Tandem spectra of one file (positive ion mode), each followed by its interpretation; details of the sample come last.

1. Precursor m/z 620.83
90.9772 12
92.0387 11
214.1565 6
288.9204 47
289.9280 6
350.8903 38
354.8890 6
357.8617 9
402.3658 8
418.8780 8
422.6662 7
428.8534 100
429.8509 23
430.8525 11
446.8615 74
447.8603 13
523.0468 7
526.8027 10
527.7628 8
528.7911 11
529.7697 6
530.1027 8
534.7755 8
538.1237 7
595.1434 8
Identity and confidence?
Likely inorganic or metal-containing ion. Confidence 0.80. Retention time: 3.0 min.

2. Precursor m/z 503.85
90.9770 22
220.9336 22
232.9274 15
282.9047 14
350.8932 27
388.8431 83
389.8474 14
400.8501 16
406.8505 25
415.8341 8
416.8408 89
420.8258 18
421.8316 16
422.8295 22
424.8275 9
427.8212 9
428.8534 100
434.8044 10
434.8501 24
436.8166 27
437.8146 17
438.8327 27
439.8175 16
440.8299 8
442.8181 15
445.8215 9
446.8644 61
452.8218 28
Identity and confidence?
Likely inorganic or metal-containing ion. Confidence 0.80. Retention time: 3.0 min.

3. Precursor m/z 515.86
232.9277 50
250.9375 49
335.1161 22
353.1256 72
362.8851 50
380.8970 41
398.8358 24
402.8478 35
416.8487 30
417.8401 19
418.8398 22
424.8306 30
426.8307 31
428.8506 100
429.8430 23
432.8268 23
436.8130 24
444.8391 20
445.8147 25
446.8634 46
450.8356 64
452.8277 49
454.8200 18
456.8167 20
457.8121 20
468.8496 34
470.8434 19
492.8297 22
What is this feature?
Likely inorganic or metal-containing ion. Confidence 0.80. Retention time: 3.1 min.

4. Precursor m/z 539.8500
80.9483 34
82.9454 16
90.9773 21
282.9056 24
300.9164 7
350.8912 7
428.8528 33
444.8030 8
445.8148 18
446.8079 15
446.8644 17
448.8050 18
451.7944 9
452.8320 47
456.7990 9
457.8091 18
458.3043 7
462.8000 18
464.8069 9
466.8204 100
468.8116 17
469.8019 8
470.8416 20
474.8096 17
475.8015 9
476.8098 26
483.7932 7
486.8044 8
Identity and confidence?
Likely inorganic or metal-containing ion. Confidence 0.65. Retention time: 3.1 min.

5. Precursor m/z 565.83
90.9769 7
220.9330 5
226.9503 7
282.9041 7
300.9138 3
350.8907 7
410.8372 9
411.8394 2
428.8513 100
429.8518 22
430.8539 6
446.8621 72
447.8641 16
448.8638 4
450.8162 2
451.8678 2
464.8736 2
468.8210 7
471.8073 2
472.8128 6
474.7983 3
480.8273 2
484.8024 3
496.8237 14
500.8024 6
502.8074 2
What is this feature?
Likely inorganic or metal-containing ion. Confidence 0.80. Retention time: 3.2 min.

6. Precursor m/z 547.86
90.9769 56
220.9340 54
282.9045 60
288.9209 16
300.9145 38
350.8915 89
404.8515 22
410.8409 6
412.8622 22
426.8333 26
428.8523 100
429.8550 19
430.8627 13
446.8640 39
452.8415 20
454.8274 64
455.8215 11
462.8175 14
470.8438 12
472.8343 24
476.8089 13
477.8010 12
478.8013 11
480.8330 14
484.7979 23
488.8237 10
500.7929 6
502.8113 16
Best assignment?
Likely inorganic or metal-containing ion. Confidence 0.80. Retention time: 3.2 min.

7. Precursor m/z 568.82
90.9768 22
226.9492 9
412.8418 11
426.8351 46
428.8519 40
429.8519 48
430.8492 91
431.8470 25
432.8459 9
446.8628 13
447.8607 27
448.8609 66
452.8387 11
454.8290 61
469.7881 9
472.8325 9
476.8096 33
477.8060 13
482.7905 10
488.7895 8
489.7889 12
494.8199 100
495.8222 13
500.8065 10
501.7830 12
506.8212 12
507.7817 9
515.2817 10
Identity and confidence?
Likely inorganic or metal-containing ion. Confidence 0.80. Retention time: 3.2 min.

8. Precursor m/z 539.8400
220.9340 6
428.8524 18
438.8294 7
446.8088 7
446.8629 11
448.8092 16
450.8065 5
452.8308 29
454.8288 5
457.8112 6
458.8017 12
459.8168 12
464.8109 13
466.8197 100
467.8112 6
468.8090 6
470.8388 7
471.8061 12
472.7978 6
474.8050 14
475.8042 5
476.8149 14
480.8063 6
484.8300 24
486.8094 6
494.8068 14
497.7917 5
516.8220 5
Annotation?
Likely inorganic or metal-containing ion. Confidence 0.65. Retention time: 3.2 min.

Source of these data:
Organism or sample type: Nostoc punctiforme
Acquired on: Q Exactive
Preparation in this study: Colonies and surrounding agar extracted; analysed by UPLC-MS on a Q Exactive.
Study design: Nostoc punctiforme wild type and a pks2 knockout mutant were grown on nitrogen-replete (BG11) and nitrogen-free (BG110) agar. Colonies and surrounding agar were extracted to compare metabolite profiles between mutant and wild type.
This injection: strain: ATCC 29133 (PCC 73102); genotype: pks2 knockout; extract: colony and surrounding agar
Title: Nostoc punctiforme ATCC 29133
Repository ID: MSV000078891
